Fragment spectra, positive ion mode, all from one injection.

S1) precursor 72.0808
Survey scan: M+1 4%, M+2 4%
55.055   5 (C4H7+)
57.058   2
72.081   100 (C4H10N+ (precursor))
-> Ion formula C4H10N+; adduct and structure open. RT 8.5 min.

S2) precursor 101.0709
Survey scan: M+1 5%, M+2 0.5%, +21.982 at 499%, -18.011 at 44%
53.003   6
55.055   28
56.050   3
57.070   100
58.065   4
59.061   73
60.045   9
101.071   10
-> C4H9N2O+; most likely C4H8N2O as [M+H]+. No structure assigned. RT 8.5 min.

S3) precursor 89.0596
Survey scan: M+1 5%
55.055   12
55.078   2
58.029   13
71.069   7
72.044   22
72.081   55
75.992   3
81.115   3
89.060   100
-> Tentative composition C4H9O2+. Possibly formed in the source. RT 8.6 min.

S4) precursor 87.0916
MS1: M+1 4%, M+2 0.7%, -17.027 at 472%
59.049   2
59.061   3 (C2H7N2+)
70.065   43 (C4H8N+)
87.092   100 (C4H11N2+ (precursor))
-> C4H11N2+; most likely C4H10N2 as [M+H]+. No structure assigned. RT 8.7 min.

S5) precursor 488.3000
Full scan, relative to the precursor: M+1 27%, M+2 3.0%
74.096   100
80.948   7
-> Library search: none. Tentative formulas, best first: C28H42NO6+ 0.25. Low-mass fragments fit 74.096 C4H12N+. RT 8.7 min.

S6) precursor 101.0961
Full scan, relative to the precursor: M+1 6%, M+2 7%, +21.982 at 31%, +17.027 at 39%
53.003   6
55.055   24 (C4H7+)
56.050   3
57.070   100 (C4H9+)
58.065   3
59.061   94
60.045   8
-> C6H13O+; most likely C6H12O as [M+H]+. No structure assigned. Likely class: Organooxygen compounds. RT 8.9 min.
Candidates, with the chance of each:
  n-Butyl vinyl ether, C=COCCCC as [M+H]+ 0.09
  2-Butoxyethanol, CCCCOCCO as [M+H-H2O]+ 0.04
  1-ethenoxy-2-methylpropane, C=COCC(C)C as [M+H]+ 0.04
  3-methylpentanal, CCC(C)CC=O as [M+H]+ 0.03
  3,3-Dimethylbutyraldehyde, CC(C)(C)CC=O as [M+H]+ 0.03
  other 0.77

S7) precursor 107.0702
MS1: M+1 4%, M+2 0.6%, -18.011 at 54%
63.044   14 (C2H7O2+)
66.034   6
79.054   5
89.060   100 (C4H9O2+)
91.054   15
105.070   4
107.070   7 (C4H11O3+ (precursor))
-> Likely Diethylene glycol, OCCOCCO (C4H10O3, [M+H]+). Likely class: Organooxygen compounds. This scan alone may not settle the call. RT 8.9 min.
Candidates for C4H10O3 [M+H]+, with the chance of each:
  Diethylene glycol, OCCOCCO 0.76
  other 0.24

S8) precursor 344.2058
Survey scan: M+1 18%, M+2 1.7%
69.034   35 (C4H5O+)
80.948   9
83.049   10 (C5H7O+)
85.028   12 (C4H5O2+)
87.044   7 (C4H7O2+)
89.060   29 (C4H9O2+)
103.039   6 (C4H7O3+)
107.086   24 (C8H11+)
111.044   15 (C6H7O2+)
119.086   5 (C9H11+)
129.055   32 (C6H9O3+)
133.086   13 (C6H13O3+)
135.080   100 (C9H11O+)
139.003   22
140.006   10
147.065   17 (C6H11O4+)
157.013   22 (C6H5O5+)
158.017   9
165.076   10 (C6H13O5+)
168.954   6
-> C17H30NO6+; most likely C17H26O6 as [M+NH4]+. No structure assigned. RT 9.0 min.

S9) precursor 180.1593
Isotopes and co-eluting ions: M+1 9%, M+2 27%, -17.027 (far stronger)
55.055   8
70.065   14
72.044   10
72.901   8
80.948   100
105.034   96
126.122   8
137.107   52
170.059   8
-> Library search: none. No confident formula. RT 9.1 min.

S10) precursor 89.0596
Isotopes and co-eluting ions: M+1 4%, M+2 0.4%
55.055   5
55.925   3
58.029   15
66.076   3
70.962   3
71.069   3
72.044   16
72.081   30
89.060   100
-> Tentative composition C4H9O2+. Possibly formed in the source. RT 9.2 min.

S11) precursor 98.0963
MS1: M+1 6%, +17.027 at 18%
54.034   4 (C3H4N+)
55.055   3 (C4H7+)
56.050   16 (C3H6N+)
57.045   7
68.050   1
69.057   4
70.065   29 (C4H8N+)
71.060   1
79.054   2
81.045   18
81.070   5 (C6H9+)
98.096   100 (C6H12N+ (precursor))
-> C6H12N+; most likely C6H11N as [M+H]+. No structure assigned. RT 9.2 min.

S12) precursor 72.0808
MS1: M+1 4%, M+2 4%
55.055   6 (C4H7+)
57.058   2
72.081   100 (C4H10N+ (precursor))
-> Ion formula C4H10N+; adduct and structure open. Possibly formed in the source. RT 9.3 min.

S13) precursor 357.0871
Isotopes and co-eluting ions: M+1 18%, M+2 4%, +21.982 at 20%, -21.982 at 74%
181.074   8 (C10H10N2Na+)
182.025   98
198.053   100 (C10H9NNaO2+)
213.139   4
239.079   5 (C12H12N2NaO2+)
285.103   3
-> [M+Na]+ of C16H18N2O4S; probably Penicillin G, CC1(C)SC2C(NC(=O)Cc3ccccc3)C(=O)N2C1C(=O)O or a near isomer. Likely class: Peptidomimetics. RT 9.3 min.
Candidates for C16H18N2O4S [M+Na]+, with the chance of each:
  Penicillin G, CC1(C)SC2C(NC(=O)Cc3ccccc3)C(=O)N2C1C(=O)O 0.89
  other 0.11

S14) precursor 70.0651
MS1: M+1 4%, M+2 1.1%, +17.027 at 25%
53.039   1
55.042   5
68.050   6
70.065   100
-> Ion formula C4H8N+; adduct and structure open. RT 9.3 min.

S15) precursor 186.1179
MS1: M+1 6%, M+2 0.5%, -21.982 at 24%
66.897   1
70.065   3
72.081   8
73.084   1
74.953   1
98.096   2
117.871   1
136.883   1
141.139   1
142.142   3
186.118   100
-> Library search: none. No confident formula. Low-mass fragments fit 141.139 C8H17N2+. RT 9.3 min.

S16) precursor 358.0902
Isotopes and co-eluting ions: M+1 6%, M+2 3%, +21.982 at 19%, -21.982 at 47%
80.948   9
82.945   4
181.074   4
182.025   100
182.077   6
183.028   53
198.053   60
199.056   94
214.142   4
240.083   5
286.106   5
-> [M+Na]+ of C16H18N2O4S; probably Penicillin G, CC1(C)SC2C(NC(=O)Cc3ccccc3)C(=O)N2C1C(=O)O or a near isomer. The selected precursor is its M+1 isotope peak. RT 9.4 min.

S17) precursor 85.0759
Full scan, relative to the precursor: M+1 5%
58.065   9 (C3H8N+)
68.050   11 (C4H6N+)
85.076   100 (C4H9N2+ (precursor))
-> C4H9N2+; most likely C4H8N2 as [M+H]+. No structure assigned. RT 9.4 min.
Candidates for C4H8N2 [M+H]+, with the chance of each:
  4-aminobutanenitrile, N#CCCCN 0.06
  2-methylpropane-1,3-diimine, CC(C=N)C=N 0.04
  other 0.90

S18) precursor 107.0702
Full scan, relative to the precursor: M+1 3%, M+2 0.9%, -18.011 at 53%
63.044   5 (C2H7O2+)
89.060   100 (C4H9O2+)
91.054   4
107.070   5 (C4H11O3+ (precursor))
-> [M+H]+ of C4H10O3; a weak lead is Diethylene glycol, OCCOCCO or something close to it. Likely class: Organooxygen compounds. RT 9.4 min.
Candidates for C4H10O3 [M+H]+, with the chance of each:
  Diethylene glycol, OCCOCCO 0.47
  other 0.53

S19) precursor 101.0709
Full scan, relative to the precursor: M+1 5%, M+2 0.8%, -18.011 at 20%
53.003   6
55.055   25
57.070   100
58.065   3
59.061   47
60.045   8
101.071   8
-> C4H9N2O+; most likely C4H8N2O as [M+H]+. No structure assigned. RT 9.4 min.

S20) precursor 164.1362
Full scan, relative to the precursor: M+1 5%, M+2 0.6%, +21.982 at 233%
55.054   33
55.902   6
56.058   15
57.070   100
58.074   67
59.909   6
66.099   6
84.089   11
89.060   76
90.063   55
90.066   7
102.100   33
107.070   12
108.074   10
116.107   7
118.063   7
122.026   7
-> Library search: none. No confident formula. Neutral losses: C4H8 to 108.074. RT 9.5 min.

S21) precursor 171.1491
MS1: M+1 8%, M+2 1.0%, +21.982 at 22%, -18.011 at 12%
55.055   5 (C4H7+)
72.044   42 (C3H6NO+)
72.081   5 (C4H10N+)
83.086   13 (C6H11+)
86.096   3 (C5H12N+)
89.071   63 (C3H9N2O+)
100.112   2
111.092   3 (C6H11N2+)
112.095   9
126.128   6 (C8H16N+)
153.139   4 (C9H17N2+)
171.149   100 (C9H19N2O+ (precursor))
-> C9H19N2O+; most likely C9H18N2O as [M+H]+. No structure assigned. RT 9.6 min.
Candidates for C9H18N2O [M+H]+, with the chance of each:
  3-Cyclohexyl-1,1-dimethylurea, CN(C)C(=O)NC1CCCCC1 0.28
  other 0.72

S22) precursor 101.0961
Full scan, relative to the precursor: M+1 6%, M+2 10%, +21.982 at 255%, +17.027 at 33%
53.003   6
55.055   25 (C4H7+)
57.070   100 (C4H9+)
59.061   55
60.045   9
-> C6H13O+; most likely C6H12O as [M+H]+. No structure assigned. Likely class: Organooxygen compounds. RT 9.6 min.
Candidates, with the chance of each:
  n-Butyl vinyl ether, C=COCCCC as [M+H]+ 0.09
  2-Butoxyethanol, CCCCOCCO as [M+H-H2O]+ 0.04
  1-ethenoxy-2-methylpropane, C=COCC(C)C as [M+H]+ 0.04
  3-methylpentanal, CCC(C)CC=O as [M+H]+ 0.03
  3,3-Dimethylbutyraldehyde, CC(C)(C)CC=O as [M+H]+ 0.03
  other 0.77

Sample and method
Species: Mus musculus
Acquired on: Thermo Exactive Plus Orbitrap
Treatment: medium control (no LPS, complete medium)
Time: 9 h
Method: HILIC, positive mode
Genotype: wild type
Material: bone marrow-derived macrophages
This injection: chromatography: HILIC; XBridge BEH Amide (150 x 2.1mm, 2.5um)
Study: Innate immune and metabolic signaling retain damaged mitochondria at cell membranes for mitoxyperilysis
